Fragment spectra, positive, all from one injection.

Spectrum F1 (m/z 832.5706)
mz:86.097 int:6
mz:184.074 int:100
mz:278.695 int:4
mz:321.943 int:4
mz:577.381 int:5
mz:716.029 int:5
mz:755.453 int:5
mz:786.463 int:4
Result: C44H83NO11P+; most likely C44H82NO11P as [M+H]+. No structure assigned. RT 1834 s. CE 30.
Chance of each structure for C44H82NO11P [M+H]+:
  p-isopgf2-pc, CCCCCCCCCCCCCCCC(=O)OCC(COP(=O)([O-])OCC[N+](C)(C)C)OC(=O)CCCC=CCC1C(O)CC(O)C1C=CC(O)CCCCC 0.38
  none of these 0.62
Fragment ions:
  184.074 C5H15NO4P+
  86.097 C5H12N+

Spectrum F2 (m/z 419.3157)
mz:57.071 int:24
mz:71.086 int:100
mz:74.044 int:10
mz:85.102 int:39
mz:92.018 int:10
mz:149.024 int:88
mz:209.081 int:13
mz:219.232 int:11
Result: C26H43O4+; most likely C26H42O4 as [M+H]+. No structure assigned. Class: Benzene and substituted derivatives. RT 1858 s. CE 30.
Chance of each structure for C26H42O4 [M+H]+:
  Diisononyl phthalate, CC(C)CCCCCCOC(=O)c1ccccc1C(=O)OCCCCCCC(C)C 0.30
  Bis(3,5,5-trimethylhexyl) phthalate, CC(CCOC(=O)c1ccccc1C(=O)OCCC(C)CC(C)(C)C)CC(C)(C)C 0.05
  bis(2,4-dimethylheptyl) benzene-1,2-dicarboxylate, CCCC(C)CC(C)COC(=O)c1ccccc1C(=O)OCC(C)CC(C)CCC 0.03
  none of these 0.62
Fragment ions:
  209.081 C11H13O4+
  149.024 C8H5O3+
  85.102 C6H13+
  71.086 C5H11+
  57.071 C4H9+

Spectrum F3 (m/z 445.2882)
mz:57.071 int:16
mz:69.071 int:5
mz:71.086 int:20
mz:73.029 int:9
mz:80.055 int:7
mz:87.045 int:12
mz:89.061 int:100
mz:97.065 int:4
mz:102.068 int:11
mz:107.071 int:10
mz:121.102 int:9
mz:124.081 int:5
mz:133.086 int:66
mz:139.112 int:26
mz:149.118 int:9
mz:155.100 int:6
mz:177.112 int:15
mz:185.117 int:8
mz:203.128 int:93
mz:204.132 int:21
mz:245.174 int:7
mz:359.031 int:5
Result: Unknown. The spectrum may be mixed. RT 1829 s. CE 30.

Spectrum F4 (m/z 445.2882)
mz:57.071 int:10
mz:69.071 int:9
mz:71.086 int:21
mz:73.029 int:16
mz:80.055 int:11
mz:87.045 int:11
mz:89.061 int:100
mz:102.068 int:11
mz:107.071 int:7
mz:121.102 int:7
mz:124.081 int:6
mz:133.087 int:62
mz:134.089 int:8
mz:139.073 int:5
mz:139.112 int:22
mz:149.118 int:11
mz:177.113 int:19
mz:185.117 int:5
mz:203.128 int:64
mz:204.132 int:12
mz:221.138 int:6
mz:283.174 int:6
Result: Unknown. RT 1864 s. CE 30.

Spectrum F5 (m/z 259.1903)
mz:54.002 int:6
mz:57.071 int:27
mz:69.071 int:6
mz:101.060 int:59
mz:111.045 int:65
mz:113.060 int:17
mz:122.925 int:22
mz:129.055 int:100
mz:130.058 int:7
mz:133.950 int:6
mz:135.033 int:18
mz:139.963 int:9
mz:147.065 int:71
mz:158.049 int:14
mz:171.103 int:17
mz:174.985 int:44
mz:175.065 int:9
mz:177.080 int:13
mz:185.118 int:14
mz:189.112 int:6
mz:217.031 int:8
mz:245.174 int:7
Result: [M+H]+ of C14H26O4; best candidate, uncertain: dibutyladipate, CCCCOC(=O)CCCCC(=O)OCCCC. Class: Fatty Acyls. RT 1832 s. CE 30.
Chance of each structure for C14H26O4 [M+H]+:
  dibutyladipate, CCCCOC(=O)CCCCC(=O)OCCCC 0.55
  Diisobutyl adipate, CC(C)COC(=O)CCCCC(=O)OCC(C)C 0.19
  none of these 0.26
Fragment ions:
  189.112 C9H17O4+
  185.118 C10H17O3+
  171.103 C9H15O3+
  147.065 C6H11O4+
  129.055 C6H9O3+
  113.060 C6H9O2+
  111.045 C6H7O2+
  101.060 C5H9O2+
  69.071 C5H9+
  57.071 C4H9+

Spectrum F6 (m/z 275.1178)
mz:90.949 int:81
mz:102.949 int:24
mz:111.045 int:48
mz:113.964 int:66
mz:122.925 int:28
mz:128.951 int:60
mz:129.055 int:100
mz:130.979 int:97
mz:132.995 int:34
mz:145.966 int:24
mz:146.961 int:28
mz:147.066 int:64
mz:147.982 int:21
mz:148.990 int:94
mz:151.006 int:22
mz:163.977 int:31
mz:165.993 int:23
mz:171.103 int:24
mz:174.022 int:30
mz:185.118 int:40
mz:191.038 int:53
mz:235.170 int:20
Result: Probably not a sample metabolite as such: iron adduct ion, FeC11H25NO3+. RT 1834 s. CE 30.

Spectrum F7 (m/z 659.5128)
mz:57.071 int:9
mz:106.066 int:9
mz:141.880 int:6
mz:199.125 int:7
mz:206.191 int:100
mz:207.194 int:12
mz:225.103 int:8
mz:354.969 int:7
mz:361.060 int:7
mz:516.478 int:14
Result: C36H72N2O6P+; most likely C36H71N2O6P as [M+H]+. No structure assigned. RT 1858 s. CE 30.
Fragment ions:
  516.478 C34H62NO2+
  225.103 C14H13N2O+
  206.191 C14H24N+
  106.066 C7H8N+
  57.071 C4H9+

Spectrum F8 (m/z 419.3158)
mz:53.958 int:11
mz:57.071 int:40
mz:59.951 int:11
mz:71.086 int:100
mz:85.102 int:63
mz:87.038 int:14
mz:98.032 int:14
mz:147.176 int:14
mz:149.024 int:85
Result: C26H43O4+; most likely C26H42O4 as [M+H]+. No structure assigned. Class: Benzene and substituted derivatives. RT 1821 s. CE 30.
Chance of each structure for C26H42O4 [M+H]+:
  Diisononyl phthalate, CC(C)CCCCCCOC(=O)c1ccccc1C(=O)OCCCCCCC(C)C 0.30
  Bis(3,5,5-trimethylhexyl) phthalate, CC(CCOC(=O)c1ccccc1C(=O)OCCC(C)CC(C)(C)C)CC(C)(C)C 0.05
  bis(2,4-dimethylheptyl) benzene-1,2-dicarboxylate, CCCC(C)CC(C)COC(=O)c1ccccc1C(=O)OCC(C)CC(C)CCC 0.03
  none of these 0.62
Fragment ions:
  149.024 C8H5O3+
  85.102 C6H13+
  71.086 C5H11+
  57.071 C4H9+

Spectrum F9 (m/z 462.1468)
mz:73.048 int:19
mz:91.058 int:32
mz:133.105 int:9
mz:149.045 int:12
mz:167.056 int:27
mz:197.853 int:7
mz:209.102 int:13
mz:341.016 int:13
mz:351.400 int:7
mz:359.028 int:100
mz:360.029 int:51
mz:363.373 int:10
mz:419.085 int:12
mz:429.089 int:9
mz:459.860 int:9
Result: Reads as siloxane background ion. RT 1832 s. CE 30.

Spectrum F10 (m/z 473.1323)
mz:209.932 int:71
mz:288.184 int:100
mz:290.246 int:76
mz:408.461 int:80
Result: Composition C21H26KN2O8+; not identified further. Another ion of the same compound would help confirm this. Much of the strong signal is not assigned to this ion. RT 1830 s. CE 30.

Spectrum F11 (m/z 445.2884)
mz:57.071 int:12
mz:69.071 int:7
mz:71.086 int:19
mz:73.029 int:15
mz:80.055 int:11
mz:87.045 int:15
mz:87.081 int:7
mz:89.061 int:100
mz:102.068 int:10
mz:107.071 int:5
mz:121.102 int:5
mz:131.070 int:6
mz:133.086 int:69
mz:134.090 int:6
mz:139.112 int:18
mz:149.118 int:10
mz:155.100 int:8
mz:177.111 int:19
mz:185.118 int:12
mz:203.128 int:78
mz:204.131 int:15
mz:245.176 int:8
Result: No confident match or formula. The spectrum may be mixed. RT 1846 s. CE 30.

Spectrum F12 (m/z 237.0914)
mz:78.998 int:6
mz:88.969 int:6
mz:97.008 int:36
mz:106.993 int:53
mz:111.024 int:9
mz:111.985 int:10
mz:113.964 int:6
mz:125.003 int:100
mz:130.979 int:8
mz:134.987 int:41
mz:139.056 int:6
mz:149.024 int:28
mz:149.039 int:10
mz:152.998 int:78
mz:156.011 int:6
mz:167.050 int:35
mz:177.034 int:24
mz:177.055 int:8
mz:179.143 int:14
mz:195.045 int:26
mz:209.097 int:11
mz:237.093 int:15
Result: No confident match or formula. The spectrum may be mixed. RT 1834 s. CE 30.

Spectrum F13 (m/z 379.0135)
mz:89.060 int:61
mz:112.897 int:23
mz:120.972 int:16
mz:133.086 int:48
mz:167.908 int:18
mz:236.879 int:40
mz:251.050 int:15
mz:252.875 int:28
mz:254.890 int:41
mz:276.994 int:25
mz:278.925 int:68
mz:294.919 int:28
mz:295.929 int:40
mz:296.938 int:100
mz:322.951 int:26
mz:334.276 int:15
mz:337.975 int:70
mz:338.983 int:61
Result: Reads as inorganic or metal-containing ion. RT 1829 s. CE 30.

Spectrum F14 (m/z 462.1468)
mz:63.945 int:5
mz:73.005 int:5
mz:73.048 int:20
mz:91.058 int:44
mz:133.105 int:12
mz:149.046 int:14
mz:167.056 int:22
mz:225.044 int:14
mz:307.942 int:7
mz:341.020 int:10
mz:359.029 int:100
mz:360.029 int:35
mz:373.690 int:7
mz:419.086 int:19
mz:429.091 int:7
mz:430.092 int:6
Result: Reads as siloxane background ion. RT 1850 s. CE 30.

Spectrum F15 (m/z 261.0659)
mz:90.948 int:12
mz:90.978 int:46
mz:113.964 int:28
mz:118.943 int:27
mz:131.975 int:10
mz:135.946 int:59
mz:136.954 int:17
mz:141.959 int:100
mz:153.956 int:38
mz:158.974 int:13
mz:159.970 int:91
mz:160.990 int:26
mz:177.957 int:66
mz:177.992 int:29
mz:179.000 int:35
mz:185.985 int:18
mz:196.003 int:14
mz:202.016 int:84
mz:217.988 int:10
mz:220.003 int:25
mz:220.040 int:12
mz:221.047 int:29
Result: Probably not a sample metabolite as such: iron adduct ion, FeC9H19NO4+. RT 1856 s. CE 30.

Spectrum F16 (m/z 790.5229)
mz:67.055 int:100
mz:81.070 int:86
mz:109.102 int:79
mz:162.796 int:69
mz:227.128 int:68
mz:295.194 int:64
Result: Ion formula probably C41H77NO11P+. RT 1839 s. CE 30.
Fragment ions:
  295.194 C20H25NO+•
  227.128 C12H19O4+
  109.102 C8H13+
  81.070 C6H9+
  67.055 C5H7+

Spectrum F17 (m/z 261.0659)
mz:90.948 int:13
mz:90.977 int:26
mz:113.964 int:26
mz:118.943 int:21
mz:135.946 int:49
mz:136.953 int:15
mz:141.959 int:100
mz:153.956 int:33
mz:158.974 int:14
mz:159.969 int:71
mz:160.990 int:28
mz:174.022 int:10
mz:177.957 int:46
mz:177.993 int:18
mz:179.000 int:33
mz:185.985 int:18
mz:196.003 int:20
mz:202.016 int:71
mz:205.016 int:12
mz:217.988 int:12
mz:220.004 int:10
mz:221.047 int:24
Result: Probably not a sample metabolite as such: iron adduct ion, FeC9H19NO4+. RT 1838 s. CE 30.

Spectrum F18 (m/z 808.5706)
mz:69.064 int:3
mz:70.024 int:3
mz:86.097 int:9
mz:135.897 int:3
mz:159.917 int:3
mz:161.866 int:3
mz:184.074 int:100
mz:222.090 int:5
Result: Tentatively CCCCCCCCCCCCCCCC(=O)OCC(COP(=O)([O-])OCC[N+](C)(C)C)OC(=O)CCCCCCCC1OOC(CCCCCCCC)O1 or a related isomer (C42H82NO11P, [M+H]+). Class: Glycerophospholipids. RT 1861 s. CE 30.
Fragment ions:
  222.090 C8H17NO4P+
  184.074 C5H15NO4P+
  86.097 C5H12N+

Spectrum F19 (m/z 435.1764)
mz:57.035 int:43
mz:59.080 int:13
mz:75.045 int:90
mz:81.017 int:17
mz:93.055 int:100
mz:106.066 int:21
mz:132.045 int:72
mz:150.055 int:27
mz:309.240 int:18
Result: Ion formula probably C21H27N2O8+. RT 1848 s. CE 30.
Chance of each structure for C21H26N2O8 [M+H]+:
  O=C(Nc1ccc(Cc2ccc(NC(=O)OCC(O)CO)cc2)cc1)OCC(O)CO (in silico) 0.18
  none of these 0.82
Fragment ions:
  150.055 C8H8NO2+
  132.045 C8H6NO+
  106.066 C7H8N+
  93.055 C3H9O3+
  75.045 C3H7O2+
  57.035 C3H5O+

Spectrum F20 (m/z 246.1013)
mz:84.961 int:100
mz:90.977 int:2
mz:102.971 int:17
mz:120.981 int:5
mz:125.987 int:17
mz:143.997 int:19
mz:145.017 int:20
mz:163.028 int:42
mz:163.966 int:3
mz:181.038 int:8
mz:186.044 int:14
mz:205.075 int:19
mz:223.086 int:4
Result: Probably not a sample metabolite as such: calcium adduct ion, CaC9H20NO4+. RT 1856 s. CE 30.

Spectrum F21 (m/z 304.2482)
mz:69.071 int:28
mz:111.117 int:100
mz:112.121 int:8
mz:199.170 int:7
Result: Likely 2,2,4-Trimethyl-1,3-pentadienol diisobutyrate, CC(C)C(=O)OCC(C)(C)C(OC(=O)C(C)C)C(C)C (C16H30O4, [M+NH4]+). Class: Carboxylic acids and derivatives. RT 1838 s. CE 30.
Chance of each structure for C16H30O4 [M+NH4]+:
  2,2,4-Trimethyl-1,3-pentadienol diisobutyrate, CC(C)C(=O)OCC(C)(C)C(OC(=O)C(C)C)C(C)C 0.87
  (3-butanoyloxy-2,2,4-trimethylpentyl) butanoate, CCCC(=O)OCC(C)(C)C(OC(=O)CCC)C(C)C 0.04
  none of these 0.09
Fragment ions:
  199.170 C12H23O2+
  111.117 C8H15+
  69.071 C5H9+

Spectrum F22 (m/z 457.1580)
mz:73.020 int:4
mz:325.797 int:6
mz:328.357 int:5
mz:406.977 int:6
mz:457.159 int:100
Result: Ion formula probably C21H26N2NaO8+. Another ion of the same compound would help confirm this. RT 1848 s. CE 30.

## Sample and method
Species named by the depositors: Reticulitermes speratus
Acquired on: Q Exactive
Sample: tissue: Worker midgut content; isolate: WMC_MT548; organism: Reticulitermes speratus
